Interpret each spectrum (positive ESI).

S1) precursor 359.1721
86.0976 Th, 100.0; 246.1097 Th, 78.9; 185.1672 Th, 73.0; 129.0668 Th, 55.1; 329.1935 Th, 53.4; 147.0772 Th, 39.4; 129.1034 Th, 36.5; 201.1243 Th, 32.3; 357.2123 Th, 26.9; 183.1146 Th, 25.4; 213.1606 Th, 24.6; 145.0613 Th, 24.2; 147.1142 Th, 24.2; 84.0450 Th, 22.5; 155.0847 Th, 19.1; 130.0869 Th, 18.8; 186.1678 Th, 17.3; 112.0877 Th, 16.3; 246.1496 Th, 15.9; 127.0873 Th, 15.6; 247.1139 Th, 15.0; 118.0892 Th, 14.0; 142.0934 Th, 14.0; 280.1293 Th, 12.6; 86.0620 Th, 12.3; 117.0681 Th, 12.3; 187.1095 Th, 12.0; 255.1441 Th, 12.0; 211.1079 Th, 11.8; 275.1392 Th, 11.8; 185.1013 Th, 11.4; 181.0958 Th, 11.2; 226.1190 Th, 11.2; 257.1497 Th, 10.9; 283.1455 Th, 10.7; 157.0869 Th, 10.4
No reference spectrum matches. Formula: undetermined. Low-mass fragments fit 129.1034 C6H13N2O+, 86.0976 C5H12N+, 84.0450 C4H6NO+. Retention 66 s.

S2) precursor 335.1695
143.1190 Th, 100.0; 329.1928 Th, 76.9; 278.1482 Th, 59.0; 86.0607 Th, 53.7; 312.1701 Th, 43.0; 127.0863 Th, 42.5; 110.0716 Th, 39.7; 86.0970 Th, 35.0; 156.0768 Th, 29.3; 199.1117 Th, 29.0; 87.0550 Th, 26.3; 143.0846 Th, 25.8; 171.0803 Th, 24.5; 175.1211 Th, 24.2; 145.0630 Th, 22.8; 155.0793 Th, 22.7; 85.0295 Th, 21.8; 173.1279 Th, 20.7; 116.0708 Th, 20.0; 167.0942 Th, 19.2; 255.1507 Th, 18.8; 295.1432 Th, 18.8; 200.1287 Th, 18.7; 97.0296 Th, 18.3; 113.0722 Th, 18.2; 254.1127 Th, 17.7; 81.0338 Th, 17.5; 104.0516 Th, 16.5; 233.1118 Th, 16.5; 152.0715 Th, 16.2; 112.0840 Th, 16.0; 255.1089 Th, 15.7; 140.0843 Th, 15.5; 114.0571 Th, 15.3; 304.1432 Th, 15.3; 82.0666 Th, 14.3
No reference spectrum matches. Formula: undetermined. Low-mass fragments fit 116.0708 C5H10NO2+, 113.0722 C5H9N2O+, 97.0296 C5H5O2+, 87.0550 C3H7N2O+, 86.0970 C5H12N+, 86.0607 C4H8NO+, 85.0295 C4H5O2+, 82.0666 C5H8N+. Retention 68 s.

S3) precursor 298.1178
152.0570 Th, 100.0 = C5H6N5O+; 166.0739 Th, 24.4 = C6H8N5O+; 234.1126 Th, 17.0; 149.0468 Th, 9.1 = C6H5N4O+; 153.0383 Th, 9.0; 132.0809 Th, 8.0 = C9H10N+; 214.1349 Th, 8.0; 164.1056 Th, 7.7; 135.0307 Th, 7.5 = C5H3N4O+; 157.1001 Th, 6.6; 280.1315 Th, 6.3; 153.0644 Th, 5.9; 131.0538 Th, 5.0; 215.1319 Th, 4.6; 167.0769 Th, 4.5; 252.1263 Th, 4.5; 216.0998 Th, 4.3 = C8H14N3O4+ (C3H2N2O lost); 143.1158 Th, 4.1; 86.0964 Th, 4.0; 110.0379 Th, 3.9; 186.1433 Th, 3.9; 165.0546 Th, 3.7; 141.1037 Th, 3.6; 101.0225 Th, 3.6; 182.0397 Th, 3.6; 138.0552 Th, 3.5; 142.0865 Th, 3.5; 148.0744 Th, 3.5; 188.1103 Th, 3.5; 198.0899 Th, 3.5; 115.0403 Th, 3.4; 236.1468 Th, 3.3; 137.0787 Th, 3.2; 187.0733 Th, 3.1; 231.0961 Th, 2.9; 169.0966 Th, 2.9
Ion formula probably C11H16N5O5+. A better scan would help confirm this. Retention 78 s.

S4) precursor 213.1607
116.0709 Th, 100.0 = C5H10NO2+ (C6H11N lost); 85.0398 Th, 23.2 = C3H5N2O+; 86.0956 Th, 18.7 = C5H12N+; 127.0903 Th, 17.0; 99.0934 Th, 16.3; 110.0697 Th, 16.2; 84.9609 Th, 15.7; 84.0797 Th, 13.7; 138.1267 Th, 10.1; 155.0839 Th, 9.8; 170.0637 Th, 9.6; 97.0273 Th, 9.5; 121.0862 Th, 8.9; 188.9250 Th, 8.9; 170.0454 Th, 8.7; 141.0476 Th, 8.2; 114.0016 Th, 7.9; 107.0695 Th, 7.8; 137.9951 Th, 7.5; 130.0948 Th, 7.2; 163.0848 Th, 7.2; 98.0593 Th, 7.0 = C5H8NO+; 101.1099 Th, 7.0; 181.0034 Th, 7.0; 120.0785 Th, 6.8; 125.9888 Th, 6.8; 172.1302 Th, 6.8; 186.1295 Th, 6.5; 158.0805 Th, 6.4; 79.0006 Th, 6.2; 100.0767 Th, 6.2 = C5H10NO+; 108.0462 Th, 6.2; 179.0291 Th, 6.2; 167.0316 Th, 5.9; 128.0907 Th, 5.8; 183.1499 Th, 5.8 = C10H19N2O+ (CH2O lost)
C11H21N2O2+; most likely C11H20N2O2 as [M+H]+. No structure assigned. Retention 89 s.

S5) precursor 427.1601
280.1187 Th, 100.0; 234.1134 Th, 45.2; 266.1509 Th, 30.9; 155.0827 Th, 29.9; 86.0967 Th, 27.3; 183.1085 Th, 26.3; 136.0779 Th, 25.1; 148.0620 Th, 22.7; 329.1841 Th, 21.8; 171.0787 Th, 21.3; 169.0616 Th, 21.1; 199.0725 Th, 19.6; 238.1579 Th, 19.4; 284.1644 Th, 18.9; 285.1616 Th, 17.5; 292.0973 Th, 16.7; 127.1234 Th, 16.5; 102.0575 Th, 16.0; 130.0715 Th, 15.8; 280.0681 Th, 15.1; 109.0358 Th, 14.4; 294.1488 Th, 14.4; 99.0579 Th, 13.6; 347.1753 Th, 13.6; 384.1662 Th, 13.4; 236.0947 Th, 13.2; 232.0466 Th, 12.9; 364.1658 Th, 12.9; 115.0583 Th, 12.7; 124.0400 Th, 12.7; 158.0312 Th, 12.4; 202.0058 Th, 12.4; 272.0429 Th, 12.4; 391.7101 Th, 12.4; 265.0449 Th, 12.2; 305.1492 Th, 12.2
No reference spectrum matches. Formula: undetermined. Precursor loses H3PO4 to 329.1841. Low-mass fragments fit 127.1234 C7H15N2+, 86.0967 C5H12N+. Retention 90 s.

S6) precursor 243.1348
225.1608 Th, 100.0; 86.0973 Th, 85.6 = C5H12N+; 141.1031 Th, 71.6 = C7H13N2O+; 84.0815 Th, 57.7 = C5H10N+; 113.1089 Th, 50.2 = C6H13N2+; 197.1671 Th, 46.9; 85.0406 Th, 42.0 = C3H5N2O+; 112.0764 Th, 38.9 = C6H10NO+; 152.1456 Th, 38.5; 226.1641 Th, 37.1; 84.0453 Th, 34.2 = C4H6NO+; 86.0617 Th, 23.8; 113.0356 Th, 17.6 = C4H5N2O2+; 180.1387 Th, 15.4; 169.0967 Th, 13.0 = C8H13N2O2+ (C3H6O2 lost); 142.1077 Th, 12.6; 132.1031 Th, 12.4 = C6H14NO2+; 198.1206 Th, 10.8; 124.0782 Th, 10.6; 96.0822 Th, 10.2 = C6H10N+; 81.0323 Th, 8.3; 110.0724 Th, 7.1; 114.0372 Th, 6.8; 198.1674 Th, 6.6; 87.1017 Th, 6.2; 109.0304 Th, 5.7; 127.0438 Th, 5.3; 152.1177 Th, 5.2; 197.1278 Th, 5.2 = C10H17N2O2+ (CH2O2 lost); 88.0409 Th, 5.1 = C3H6NO2+; 113.0813 Th, 5.0; 82.0644 Th, 4.9 = C5H8N+; 85.0880 Th, 4.7; 169.1326 Th, 4.7; 129.1072 Th, 4.5; 181.0941 Th, 4.4
C11H19N2O4+; most likely C11H18N2O4 as [M+H]+. No structure assigned. Retention 92 s.

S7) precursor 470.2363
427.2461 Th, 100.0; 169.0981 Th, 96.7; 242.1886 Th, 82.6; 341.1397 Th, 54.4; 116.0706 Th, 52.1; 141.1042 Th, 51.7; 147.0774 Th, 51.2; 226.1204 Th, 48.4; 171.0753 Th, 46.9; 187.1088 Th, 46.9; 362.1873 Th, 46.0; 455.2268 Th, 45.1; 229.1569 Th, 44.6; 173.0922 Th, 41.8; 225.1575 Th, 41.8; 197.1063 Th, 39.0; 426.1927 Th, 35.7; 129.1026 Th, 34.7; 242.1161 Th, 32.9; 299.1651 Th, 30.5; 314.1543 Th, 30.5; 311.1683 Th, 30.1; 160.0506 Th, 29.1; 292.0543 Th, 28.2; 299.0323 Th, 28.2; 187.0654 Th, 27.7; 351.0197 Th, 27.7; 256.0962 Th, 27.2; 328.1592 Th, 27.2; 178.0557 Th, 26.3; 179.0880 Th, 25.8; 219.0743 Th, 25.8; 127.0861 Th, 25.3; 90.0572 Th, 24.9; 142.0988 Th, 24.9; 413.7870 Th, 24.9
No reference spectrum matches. Formula: undetermined. Low-mass fragments fit 116.0706 C5H10NO2+. Retention 94 s.

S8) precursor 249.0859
116.0710 Th, 100.0 = C5H10NO2+; 86.0975 Th, 21.2 = C5H12N+; 166.0894 Th, 17.0; 125.0713 Th, 15.9 = C6H9N2O+; 141.1013 Th, 14.8; 113.1066 Th, 14.0 = C6H13N2+; 182.0798 Th, 12.8 = C7H13NNaO3+ (C3HNO lost); 199.1071 Th, 12.3; 88.0395 Th, 12.2 = C3H6NO2+; 110.0738 Th, 10.4; 110.0223 Th, 10.2 = C3H5NNaO2+; 171.0742 Th, 10.1; 132.1030 Th, 9.5; 206.1157 Th, 8.4; 84.0833 Th, 6.7; 83.0581 Th, 5.8 = C2H8N2Na+; 107.0503 Th, 5.6 = C7H7O+; 93.0452 Th, 5.4 = C5H5N2+; 117.0781 Th, 5.2; 114.0559 Th, 5.2 = C5H8NO2+; 87.0996 Th, 5.0; 85.0413 Th, 5.0; 104.0545 Th, 4.8; 112.0229 Th, 4.6; 157.0870 Th, 4.5 = C8H13O3+ (C2HN2NaO lost); 203.9381 Th, 4.0; 120.0759 Th, 3.9; 214.8775 Th, 3.9; 131.0702 Th, 3.7; 170.0953 Th, 3.7; 124.0394 Th, 3.6; 139.0506 Th, 3.6; 100.0469 Th, 3.3; 201.1227 Th, 3.3; 112.1001 Th, 3.3; 181.0037 Th, 3.3
Ion formula probably C10H14N2NaO4+. A better scan would help confirm this. Retention 94 s.
Possible structures for C10H14N2O4 [M+Na]+ (probability): Carbidopa, CC(Cc1ccc(O)c(O)c1)(NN)C(=O)O, p=0.24 | Porphobilinogen, NCc1[nH]cc(CCC(=O)O)c1CC(=O)O, p=0.07 | none of these, p=0.69

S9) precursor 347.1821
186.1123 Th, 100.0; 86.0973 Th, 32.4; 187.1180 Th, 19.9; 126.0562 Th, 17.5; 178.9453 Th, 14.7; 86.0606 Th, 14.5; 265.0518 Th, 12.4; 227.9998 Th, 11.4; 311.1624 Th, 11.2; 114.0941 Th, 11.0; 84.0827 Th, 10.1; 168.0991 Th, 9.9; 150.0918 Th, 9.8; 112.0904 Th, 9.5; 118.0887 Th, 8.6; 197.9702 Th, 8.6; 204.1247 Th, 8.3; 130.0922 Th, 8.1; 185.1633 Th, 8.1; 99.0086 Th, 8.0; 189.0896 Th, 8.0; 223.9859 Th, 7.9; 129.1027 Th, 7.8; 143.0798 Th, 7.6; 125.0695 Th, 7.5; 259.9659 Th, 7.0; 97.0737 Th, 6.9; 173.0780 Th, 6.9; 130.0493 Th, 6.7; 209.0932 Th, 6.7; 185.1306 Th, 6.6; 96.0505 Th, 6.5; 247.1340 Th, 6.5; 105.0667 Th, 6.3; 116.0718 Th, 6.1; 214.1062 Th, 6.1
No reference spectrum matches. Formula: undetermined. Precursor loses 2 H2O to 311.1624. Low-mass fragments fit 126.0562 C6H8NO2+, 116.0718 C5H10NO2+, 99.0086 C4H3O3+, 86.0973 C5H12N+, 86.0606 C4H8NO+. Retention 94 s.

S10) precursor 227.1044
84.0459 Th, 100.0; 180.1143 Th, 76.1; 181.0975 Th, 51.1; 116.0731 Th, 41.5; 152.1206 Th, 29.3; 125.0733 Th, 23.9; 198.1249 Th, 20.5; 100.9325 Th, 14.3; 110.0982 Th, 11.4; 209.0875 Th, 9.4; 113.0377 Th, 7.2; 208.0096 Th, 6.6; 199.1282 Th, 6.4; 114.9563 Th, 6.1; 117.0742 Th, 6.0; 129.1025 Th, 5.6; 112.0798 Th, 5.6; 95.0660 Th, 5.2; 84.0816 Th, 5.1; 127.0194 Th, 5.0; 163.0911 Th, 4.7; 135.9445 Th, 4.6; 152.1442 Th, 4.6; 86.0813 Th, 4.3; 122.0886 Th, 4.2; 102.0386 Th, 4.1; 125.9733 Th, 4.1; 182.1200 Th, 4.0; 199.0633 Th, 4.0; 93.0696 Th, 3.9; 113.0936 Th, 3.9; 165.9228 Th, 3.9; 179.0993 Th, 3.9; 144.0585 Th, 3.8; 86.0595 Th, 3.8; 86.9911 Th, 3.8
Composition C10H15N2O4+; not identified further. A better scan would help confirm this. Much of the strong signal is not assigned to this ion. Retention 96 s.

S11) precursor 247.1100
116.0717 Th, 100.0 = C5H10NO2+; 104.0536 Th, 33.2 = C4H10NS+; 86.0969 Th, 21.4 = C5H12N+; 199.1070 Th, 14.6 = C9H15N2O3+ (CH4S lost); 84.0430 Th, 9.5; 182.0857 Th, 8.0 = C6H16NO3S+ (C4H3N lost); 117.0755 Th, 6.6; 171.0774 Th, 6.2 = C7H11N2O3+ (C3H8S lost); 86.0621 Th, 5.5; 125.0707 Th, 5.2 = C6H9N2O+; 132.1003 Th, 4.7; 141.1013 Th, 3.7; 157.0114 Th, 3.6; 190.1318 Th, 3.6; 88.0408 Th, 3.2; 97.0675 Th, 3.1; 154.9928 Th, 3.0; 159.0774 Th, 3.0; 105.0547 Th, 2.9; 92.0507 Th, 2.8; 106.0504 Th, 2.8; 102.0532 Th, 2.7; 79.0545 Th, 2.5; 241.0103 Th, 2.5; 132.0739 Th, 2.5; 149.9429 Th, 2.5; 166.0901 Th, 2.4; 170.0803 Th, 2.4; 107.0493 Th, 2.4; 134.0179 Th, 2.3; 110.0220 Th, 2.3; 201.1270 Th, 2.3; 209.0199 Th, 2.3; 214.0793 Th, 2.3; 125.0047 Th, 2.2; 126.0388 Th, 2.2
[M+H]+ of C10H18N2O3S; a weak lead is Methionylproline, CSCCC(N)C(=O)N1CCCC1C(=O)O or something close to it. A better scan would help confirm this. Retention 97 s.
Possible structures for C10H18N2O3S [M+H]+ (probability): Methionylproline, CSCCC(N)C(=O)N1CCCC1C(=O)O, p=0.62 | none of these, p=0.38

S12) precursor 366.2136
110.0719 Th, 100.0 = C5H8N3+; 178.1357 Th, 90.1; 223.1561 Th, 75.1 = C11H19N4O+; 246.0436 Th, 30.7; 120.0819 Th, 17.6 = C8H10N+; 84.0455 Th, 17.5 = C4H6NO+; 251.1504 Th, 16.8 = C12H19N4O2+; 116.0730 Th, 15.4; 86.0968 Th, 15.0 = C5H12N+; 111.0778 Th, 13.6; 83.0618 Th, 12.3 = C4H7N2+; 138.0680 Th, 12.2; 224.1548 Th, 8.9; 153.0659 Th, 8.8 = C7H9N2O2+; 129.1034 Th, 8.6 = C6H13N2O+; 196.0553 Th, 8.6; 95.0627 Th, 8.3; 112.0881 Th, 7.9 = C5H10N3+; 252.1469 Th, 7.8 = C11H18N5O2+; 84.0820 Th, 7.6 = C5H10N+; 179.1401 Th, 7.5; 171.0345 Th, 7.0; 158.0253 Th, 6.8; 196.1167 Th, 6.8; 135.0830 Th, 6.7; 170.0110 Th, 6.7; 314.7031 Th, 6.7; 169.0631 Th, 6.4; 188.1014 Th, 6.4; 152.0596 Th, 6.2; 248.1026 Th, 6.1 = C12H14N3O3+; 330.1698 Th, 6.1; 102.9857 Th, 5.5; 224.1006 Th, 5.5; 114.0234 Th, 5.1; 110.0986 Th, 5.0
[M+H]+ of C17H27N5O4; a weak lead is CC(C)CC(NC(=O)C(N)Cc1cnc[nH]1)C(=O)N1CCCC1C(=O)O or something close to it. Retention 98 s.
Possible structures for C17H27N5O4 [M+H]+ (probability): CC(C)CC(NC(=O)C(N)Cc1cnc[nH]1)C(=O)N1CCCC1C(=O)O, p=0.44 | CCC(C)C(NC(=O)C(N)Cc1cnc[nH]1)C(=O)N1CCCC1C(=O)O, p=0.16 | none of these, p=0.40

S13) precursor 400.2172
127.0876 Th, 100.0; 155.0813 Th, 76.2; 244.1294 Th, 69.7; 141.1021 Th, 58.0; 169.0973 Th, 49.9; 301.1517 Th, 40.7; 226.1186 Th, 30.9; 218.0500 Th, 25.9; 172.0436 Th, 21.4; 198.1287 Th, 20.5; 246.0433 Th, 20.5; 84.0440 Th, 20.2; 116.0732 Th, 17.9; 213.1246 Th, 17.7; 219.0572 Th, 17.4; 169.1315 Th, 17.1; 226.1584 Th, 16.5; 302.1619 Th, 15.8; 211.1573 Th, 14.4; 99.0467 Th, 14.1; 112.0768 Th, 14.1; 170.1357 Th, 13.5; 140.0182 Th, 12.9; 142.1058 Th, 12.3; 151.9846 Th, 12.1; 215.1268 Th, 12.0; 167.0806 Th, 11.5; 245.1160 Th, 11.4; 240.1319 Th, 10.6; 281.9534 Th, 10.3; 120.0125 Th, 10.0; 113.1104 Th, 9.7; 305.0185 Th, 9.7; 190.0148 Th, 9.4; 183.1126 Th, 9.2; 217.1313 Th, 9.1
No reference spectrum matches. Formula: undetermined. Low-mass fragments fit 112.0768 C6H10NO+. Retention 100 s.

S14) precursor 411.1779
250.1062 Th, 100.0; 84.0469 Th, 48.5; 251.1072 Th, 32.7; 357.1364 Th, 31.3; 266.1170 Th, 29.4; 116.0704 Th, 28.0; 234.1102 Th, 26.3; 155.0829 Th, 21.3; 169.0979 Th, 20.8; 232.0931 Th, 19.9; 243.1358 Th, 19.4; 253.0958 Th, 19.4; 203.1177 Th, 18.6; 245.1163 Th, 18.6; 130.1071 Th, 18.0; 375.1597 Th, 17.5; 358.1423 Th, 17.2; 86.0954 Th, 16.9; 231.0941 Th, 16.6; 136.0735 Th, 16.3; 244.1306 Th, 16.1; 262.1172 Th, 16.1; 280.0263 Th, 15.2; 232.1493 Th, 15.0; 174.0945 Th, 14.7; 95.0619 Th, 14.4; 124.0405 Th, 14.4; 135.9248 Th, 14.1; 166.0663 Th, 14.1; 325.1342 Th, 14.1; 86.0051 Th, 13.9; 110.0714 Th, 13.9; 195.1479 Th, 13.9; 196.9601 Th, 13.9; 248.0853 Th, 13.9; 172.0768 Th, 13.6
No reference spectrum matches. Formula: undetermined. Precursor loses 2 H2O to 375.1597. Low-mass fragments fit 124.0405 C6H6NO2+, 116.0704 C5H10NO2+, 95.0619 C5H7N2+. Retention 107 s.

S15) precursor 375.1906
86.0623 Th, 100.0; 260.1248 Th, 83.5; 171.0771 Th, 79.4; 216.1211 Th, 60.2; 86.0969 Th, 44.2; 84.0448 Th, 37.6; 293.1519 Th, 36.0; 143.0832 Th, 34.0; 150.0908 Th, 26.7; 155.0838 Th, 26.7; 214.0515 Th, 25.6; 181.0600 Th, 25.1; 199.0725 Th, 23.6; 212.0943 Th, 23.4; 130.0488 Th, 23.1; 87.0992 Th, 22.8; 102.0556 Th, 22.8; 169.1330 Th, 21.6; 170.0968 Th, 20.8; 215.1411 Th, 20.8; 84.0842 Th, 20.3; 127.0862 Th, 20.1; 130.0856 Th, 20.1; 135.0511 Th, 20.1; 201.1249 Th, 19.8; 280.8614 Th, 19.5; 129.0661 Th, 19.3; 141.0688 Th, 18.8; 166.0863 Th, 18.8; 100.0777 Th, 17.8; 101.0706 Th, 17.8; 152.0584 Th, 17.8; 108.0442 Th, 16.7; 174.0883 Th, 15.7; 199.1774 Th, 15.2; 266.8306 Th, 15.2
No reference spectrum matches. Formula: undetermined. Low-mass fragments fit 170.0968 C12H12N+, 129.0661 C5H9N2O2+, 102.0556 C4H8NO2+, 101.0706 C4H9N2O+, 86.0969 C5H12N+, 84.0448 C4H6NO+. Retention 117 s.

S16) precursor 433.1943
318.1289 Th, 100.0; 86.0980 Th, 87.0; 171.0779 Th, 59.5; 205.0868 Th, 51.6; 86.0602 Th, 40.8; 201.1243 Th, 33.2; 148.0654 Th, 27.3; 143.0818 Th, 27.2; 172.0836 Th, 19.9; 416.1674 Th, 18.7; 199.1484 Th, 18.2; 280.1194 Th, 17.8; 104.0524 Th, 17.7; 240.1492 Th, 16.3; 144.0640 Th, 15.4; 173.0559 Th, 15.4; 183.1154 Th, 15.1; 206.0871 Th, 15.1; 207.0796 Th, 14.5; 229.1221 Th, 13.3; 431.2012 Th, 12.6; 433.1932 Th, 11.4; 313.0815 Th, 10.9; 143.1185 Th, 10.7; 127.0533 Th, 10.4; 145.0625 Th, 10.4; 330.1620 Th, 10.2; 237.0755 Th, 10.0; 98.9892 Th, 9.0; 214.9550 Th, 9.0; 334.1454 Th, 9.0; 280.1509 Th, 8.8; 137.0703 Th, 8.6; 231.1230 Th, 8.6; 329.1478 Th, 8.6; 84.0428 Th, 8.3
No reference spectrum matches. Formula: undetermined. Precursor loses NH3 to 416.1674. Low-mass fragments fit 173.0559 C6H9N2O4+, 143.0818 C6H11N2O2+, 86.0980 C5H12N+, 86.0602 C4H8NO+. Retention 118 s.

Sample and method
Sample origin: Bacteroides eggerthii
Mass spectrometer: maXis
Preparation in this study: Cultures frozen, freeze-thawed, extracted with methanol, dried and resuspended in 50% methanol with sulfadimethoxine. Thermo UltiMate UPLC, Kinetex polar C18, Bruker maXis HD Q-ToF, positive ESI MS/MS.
Medium: fecal culture medium with bile salts
Extract: methanol
Material: bacterial culture
Time: 72 h anaerobic incubation
Strain: Bacteroides eggerthii 1_2_48FAA
Method: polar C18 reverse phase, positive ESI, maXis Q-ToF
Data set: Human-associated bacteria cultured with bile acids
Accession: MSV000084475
